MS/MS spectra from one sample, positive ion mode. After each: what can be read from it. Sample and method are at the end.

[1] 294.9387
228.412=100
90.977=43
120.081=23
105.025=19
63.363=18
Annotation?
Likely inorganic or metal-containing ion. A better scan would help confirm this. RT = 501 s CE 50.

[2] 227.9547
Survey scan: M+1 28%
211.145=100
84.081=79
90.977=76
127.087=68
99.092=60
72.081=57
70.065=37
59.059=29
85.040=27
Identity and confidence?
Likely inorganic or metal-containing ion. A better scan would help confirm this. RT = 501 s CE 50.

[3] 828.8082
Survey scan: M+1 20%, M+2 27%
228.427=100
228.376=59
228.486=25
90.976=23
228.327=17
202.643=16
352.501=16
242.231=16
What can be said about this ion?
Reads as salt cluster ion (C11H11O22ClNa13+). A better scan would help confirm this. RT = 501 s CE 50.

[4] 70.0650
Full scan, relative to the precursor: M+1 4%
70.065=100 C4H8N+ precursor
43.054=1 C3H7+ loss of HCN
41.039=1 C3H5+ loss of CH3N
68.049=1
Annotation?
Ion formula C4H8N+; adduct and structure open. May be an in-source fragment. RT = 502 s CE 50.

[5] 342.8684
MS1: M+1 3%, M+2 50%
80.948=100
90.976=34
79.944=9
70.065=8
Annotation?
Reads as salt cluster ion (C3H3O6Cl2Na6+). RT = 502 s CE 50.

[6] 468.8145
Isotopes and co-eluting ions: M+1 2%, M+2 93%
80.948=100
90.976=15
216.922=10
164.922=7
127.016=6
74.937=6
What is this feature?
Likely inorganic or metal-containing ion. RT = 502 s CE 50.

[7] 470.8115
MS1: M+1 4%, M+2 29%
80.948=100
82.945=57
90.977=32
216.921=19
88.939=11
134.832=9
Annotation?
Likely inorganic or metal-containing ion. RT = 502 s CE 50.

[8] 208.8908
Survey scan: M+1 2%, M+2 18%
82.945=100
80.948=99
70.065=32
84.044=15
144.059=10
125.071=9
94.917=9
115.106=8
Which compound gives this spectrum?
Likely inorganic or metal-containing ion. A better scan would help confirm this. RT = 502 s CE 50.

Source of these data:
Organism: Escherichia coli
MS platform: Thermo Orbitrap Exploris 240
Material: culture supernatant
Strain: clinical isolate
Time: 4 h
Dose: 4x MIC
Data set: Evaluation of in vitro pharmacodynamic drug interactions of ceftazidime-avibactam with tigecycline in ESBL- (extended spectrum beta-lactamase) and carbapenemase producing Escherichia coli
